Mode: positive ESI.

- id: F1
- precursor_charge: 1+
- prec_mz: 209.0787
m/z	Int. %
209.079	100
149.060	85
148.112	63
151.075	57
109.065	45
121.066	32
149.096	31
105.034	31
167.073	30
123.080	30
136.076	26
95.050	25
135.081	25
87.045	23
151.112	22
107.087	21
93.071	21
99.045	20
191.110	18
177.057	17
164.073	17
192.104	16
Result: Small ions: 136.076 C8H10NO+, 123.080 C8H11O+, 109.065 C7H9O+, 95.050 C6H7O+. Often a marker: 136.076 (tyrosine immonium); isomers are possible. Formula: undetermined. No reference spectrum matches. Retention 1.2 min.

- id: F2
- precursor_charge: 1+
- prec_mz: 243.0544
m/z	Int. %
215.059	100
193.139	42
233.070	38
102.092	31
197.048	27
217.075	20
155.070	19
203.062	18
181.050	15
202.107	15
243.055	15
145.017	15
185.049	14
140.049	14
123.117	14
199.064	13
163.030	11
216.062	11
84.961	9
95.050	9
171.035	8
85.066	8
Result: Precursor loses CO to 215.059, CO2 to 199.064, CH2O2 to 197.048. Small ions: 155.070 C8H11O3+. Formula: undetermined. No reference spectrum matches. Retention 1.2 min.

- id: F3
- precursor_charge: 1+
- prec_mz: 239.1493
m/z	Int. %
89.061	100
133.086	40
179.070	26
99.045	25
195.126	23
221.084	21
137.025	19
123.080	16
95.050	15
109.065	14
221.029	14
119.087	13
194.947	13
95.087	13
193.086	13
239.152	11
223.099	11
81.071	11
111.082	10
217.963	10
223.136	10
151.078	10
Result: Composition C10H23O6+; not identified further. This scan alone may not settle the call. Retention 1.2 min.

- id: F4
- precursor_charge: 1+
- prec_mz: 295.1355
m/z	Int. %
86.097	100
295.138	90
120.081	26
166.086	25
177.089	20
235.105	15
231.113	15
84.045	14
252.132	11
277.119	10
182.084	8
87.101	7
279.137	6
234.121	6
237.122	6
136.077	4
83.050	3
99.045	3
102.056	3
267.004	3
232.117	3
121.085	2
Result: Small ions: 86.097 C5H12N+, 84.045 C4H6NO+. Often a marker: 86.097 (leucine or isoleucine immonium); isomers are possible. Formula: undetermined. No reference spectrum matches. Retention 1.2 min.

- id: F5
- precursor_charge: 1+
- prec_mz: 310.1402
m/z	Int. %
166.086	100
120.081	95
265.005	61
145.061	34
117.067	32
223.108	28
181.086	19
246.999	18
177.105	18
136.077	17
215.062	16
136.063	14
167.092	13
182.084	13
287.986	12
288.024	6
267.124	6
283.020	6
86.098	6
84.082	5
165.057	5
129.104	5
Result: Ion C14H20N3O5+, likely [M+H]+ of C14H19N3O5; structure open. This scan alone may not settle the call. Retention 1.2 min.
Possible structures for C14H19N3O5 [M+H]+ (probability): Ser-Gly-Phe, NC(CO)C(=O)NCC(=O)NC(Cc1ccccc1)C(=O)O (47%); other (53%)
Fragment ions: m/z 120.081 C8H10N+; m/z 136.063 C7H8N2O+•; m/z 145.061 C5H9N2O3+; m/z 166.086 C9H12NO2+; m/z 181.086 C10H13O3+; m/z 182.084 C12H10N2+•; m/z 223.108 C11H15N2O3+ (loss of C3H5NO2)

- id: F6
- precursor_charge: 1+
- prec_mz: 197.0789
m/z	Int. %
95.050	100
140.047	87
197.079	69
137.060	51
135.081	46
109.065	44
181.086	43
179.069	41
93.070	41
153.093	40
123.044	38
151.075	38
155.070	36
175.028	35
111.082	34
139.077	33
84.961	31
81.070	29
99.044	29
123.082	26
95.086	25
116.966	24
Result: Tentative composition C8H14NaO4+. This scan alone may not settle the call. Retention 1.2 min.

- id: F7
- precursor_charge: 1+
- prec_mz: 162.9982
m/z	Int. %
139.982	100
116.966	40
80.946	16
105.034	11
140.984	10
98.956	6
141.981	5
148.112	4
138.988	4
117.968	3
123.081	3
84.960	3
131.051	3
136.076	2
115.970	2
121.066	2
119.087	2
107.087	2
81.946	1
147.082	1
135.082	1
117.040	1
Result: Reads as inorganic or metal-containing ion. Retention 1.2 min.

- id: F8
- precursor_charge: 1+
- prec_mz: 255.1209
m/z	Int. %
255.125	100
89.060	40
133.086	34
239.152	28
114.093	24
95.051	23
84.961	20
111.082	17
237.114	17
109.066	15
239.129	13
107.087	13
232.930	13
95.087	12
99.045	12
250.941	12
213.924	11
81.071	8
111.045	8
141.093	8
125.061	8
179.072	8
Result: Small ions: 133.086 C6H13O3+, 89.060 C4H9O2+. Often a marker: 133.086 (polyethylene glycol unit), 89.060 (polyethylene glycol unit); isomers are possible. Formula: undetermined. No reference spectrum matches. Retention 1.3 min.

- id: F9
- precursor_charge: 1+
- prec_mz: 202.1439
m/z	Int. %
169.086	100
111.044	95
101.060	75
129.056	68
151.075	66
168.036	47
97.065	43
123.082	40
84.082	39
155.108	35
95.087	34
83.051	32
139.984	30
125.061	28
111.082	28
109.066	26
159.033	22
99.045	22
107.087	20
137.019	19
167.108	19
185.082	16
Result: Composition C10H20NO3+; not identified further. This scan alone may not settle the call. Retention 1.3 min.

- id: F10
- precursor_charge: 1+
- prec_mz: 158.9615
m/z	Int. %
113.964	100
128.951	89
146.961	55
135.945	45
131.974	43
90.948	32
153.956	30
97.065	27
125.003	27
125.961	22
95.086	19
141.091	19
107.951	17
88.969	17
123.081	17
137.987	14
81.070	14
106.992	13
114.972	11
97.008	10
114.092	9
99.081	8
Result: Reads as inorganic or metal-containing ion. Retention 1.3 min.

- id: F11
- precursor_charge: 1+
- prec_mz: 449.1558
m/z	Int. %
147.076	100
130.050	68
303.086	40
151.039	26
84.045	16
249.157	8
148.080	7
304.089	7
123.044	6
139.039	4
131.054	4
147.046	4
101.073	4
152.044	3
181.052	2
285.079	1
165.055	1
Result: Ion C21H25N2O9+, likely [M+H]+ of C21H24N2O9; structure open. Retention 1.3 min.
Possible structures for C21H24N2O9 [M+H]+ (probability): NC(=O)CCC(NCc1c(O)cc(O)c2c1OC(c1ccc(O)c(O)c1)C(O)C2)C(=O)O (in silico) (15%); other (85%)
Fragment ions: m/z 84.045 C4H6NO+; m/z 123.044 C7H7O2+; m/z 130.050 C5H8NO3+; m/z 139.039 C7H7O3+; m/z 147.076 C5H11N2O3+; m/z 151.039 C8H7O3+; m/z 303.086 C16H15O6+

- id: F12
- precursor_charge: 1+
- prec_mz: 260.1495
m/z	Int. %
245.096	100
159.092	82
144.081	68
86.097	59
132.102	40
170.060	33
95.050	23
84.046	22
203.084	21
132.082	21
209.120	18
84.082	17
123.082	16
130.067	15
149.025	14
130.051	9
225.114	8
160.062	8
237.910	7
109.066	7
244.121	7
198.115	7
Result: Composition C12H22NO5+; not identified further. This scan alone may not settle the call. Some main peaks are unassigned, so the spectrum may be mixed. Retention 1.3 min.

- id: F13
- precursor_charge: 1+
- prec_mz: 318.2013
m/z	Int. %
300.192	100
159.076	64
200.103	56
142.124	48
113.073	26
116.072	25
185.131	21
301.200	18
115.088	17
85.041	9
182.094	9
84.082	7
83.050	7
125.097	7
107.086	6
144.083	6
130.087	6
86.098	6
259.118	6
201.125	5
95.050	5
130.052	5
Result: Precursor loses H2O to 300.192. Small ions: 159.076 C6H11N2O3+, 107.086 C8H11+. Formula candidates: C14H28N3O5+, score 0.47. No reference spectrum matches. Retention 1.3 min.

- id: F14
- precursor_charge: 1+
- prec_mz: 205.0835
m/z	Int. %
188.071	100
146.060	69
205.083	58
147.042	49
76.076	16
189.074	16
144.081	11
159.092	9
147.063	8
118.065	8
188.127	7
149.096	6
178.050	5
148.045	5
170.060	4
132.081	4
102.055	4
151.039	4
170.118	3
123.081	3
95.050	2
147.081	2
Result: Tentative composition C10H14NaO3+. Some main peaks are unassigned, so the spectrum may be mixed. Retention 1.4 min.

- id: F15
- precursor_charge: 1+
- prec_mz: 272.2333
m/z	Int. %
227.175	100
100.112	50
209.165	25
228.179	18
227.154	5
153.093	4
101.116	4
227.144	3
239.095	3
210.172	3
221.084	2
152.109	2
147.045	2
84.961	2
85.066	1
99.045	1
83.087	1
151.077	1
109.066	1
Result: Precursor loses C2H7N to 227.175. Small ions: 100.112 C6H14N+. Formula candidates: C14H30N3O2+, score 0.20. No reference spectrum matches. Retention 1.4 min.

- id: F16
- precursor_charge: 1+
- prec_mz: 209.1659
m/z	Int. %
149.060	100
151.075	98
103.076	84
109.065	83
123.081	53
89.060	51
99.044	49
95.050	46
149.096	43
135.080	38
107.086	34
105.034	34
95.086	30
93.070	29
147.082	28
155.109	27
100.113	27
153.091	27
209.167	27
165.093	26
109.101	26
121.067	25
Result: Small ions: 149.096 C10H13O+, 135.080 C9H11O+, 123.081 C8H11O+, 109.101 C8H13+, 109.065 C7H9O+, 107.086 C8H11+, 100.113 C6H14N+, 95.086 C7H11+, 95.050 C6H7O+, 93.070 C7H9+. Formula: undetermined. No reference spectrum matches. Retention 1.4 min.

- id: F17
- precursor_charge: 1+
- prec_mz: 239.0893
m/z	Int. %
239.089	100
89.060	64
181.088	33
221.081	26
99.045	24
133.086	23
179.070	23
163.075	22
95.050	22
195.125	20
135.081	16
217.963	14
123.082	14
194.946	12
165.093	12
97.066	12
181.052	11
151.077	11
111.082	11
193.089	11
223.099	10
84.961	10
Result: Tentative composition C10H16NaO5+. This scan alone may not settle the call. Retention 1.4 min.

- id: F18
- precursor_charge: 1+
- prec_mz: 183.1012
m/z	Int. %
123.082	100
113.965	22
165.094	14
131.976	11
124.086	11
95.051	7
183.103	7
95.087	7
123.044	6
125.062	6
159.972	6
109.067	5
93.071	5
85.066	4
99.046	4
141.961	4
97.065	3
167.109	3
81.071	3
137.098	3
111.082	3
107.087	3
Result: Composition C10H15O3+; not identified further. This scan alone may not settle the call. Some main peaks are unassigned, so the spectrum may be mixed. Retention 1.4 min.

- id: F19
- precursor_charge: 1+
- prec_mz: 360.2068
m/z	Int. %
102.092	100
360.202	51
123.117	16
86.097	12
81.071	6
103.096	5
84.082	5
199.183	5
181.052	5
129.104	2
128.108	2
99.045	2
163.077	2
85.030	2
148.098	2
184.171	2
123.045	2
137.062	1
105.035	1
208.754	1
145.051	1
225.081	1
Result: Formula candidates: C23H26N3O+, score 0.51. If right, neutral C23H25N3O, [M+H]+. Under C23H26N3O+: assigned ions: 123.117 C9H15+, 102.092 C5H12NO+, 86.097 C5H12N+. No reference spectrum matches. Retention 1.4 min.

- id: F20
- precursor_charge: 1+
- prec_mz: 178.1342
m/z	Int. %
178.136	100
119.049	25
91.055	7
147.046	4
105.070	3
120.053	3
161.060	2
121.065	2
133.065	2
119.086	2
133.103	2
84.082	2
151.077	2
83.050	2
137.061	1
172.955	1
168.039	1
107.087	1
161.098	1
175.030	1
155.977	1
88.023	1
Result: Small ions: 121.065 C8H9O+, 119.086 C9H11+, 105.070 C8H9+, 91.055 C7H7+. Often a marker: 91.055 (benzyl or tropylium); isomers are possible. Formula: undetermined. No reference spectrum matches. Retention 1.4 min.

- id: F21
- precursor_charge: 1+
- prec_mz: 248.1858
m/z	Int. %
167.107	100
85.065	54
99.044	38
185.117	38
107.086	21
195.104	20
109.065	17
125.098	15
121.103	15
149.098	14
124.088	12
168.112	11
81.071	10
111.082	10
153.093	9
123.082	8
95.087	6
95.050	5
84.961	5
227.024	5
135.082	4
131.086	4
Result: Ion C12H26NO4+, likely [M+NH4]+ of C12H22O4; structure open. Retention 1.4 min.
Fragment ions: m/z 85.065 C5H9O+; m/z 99.044 C5H7O2+; m/z 107.086 C8H11+; m/z 109.065 C7H9O+; m/z 131.086 C10H11+; m/z 167.107 C10H15O2+ (loss of C2H11NO2); m/z 185.117 C10H17O3+ (loss of C2H9NO)

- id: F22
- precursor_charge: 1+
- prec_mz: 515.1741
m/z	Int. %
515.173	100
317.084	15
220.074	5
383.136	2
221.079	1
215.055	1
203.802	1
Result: Ion C21H32NaO13+, likely [M+Na]+ of C21H32O13; structure open. Likely class: Organooxygen compounds. Retention 1.4 min.
Fragment ions: m/z 215.055 C9H11O6+; m/z 220.074 C12H12O4+•; m/z 317.084 C11H18NaO9+; m/z 515.173 C21H32NaO13+ precursor

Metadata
Listed for the study as a whole: Homo sapiens, environmental samples
Mass spectrometer: Orbitrap (Q-Exactive)
Preparation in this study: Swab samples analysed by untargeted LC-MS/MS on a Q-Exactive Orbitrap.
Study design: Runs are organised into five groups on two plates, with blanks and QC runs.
Run details: material: swab
Repository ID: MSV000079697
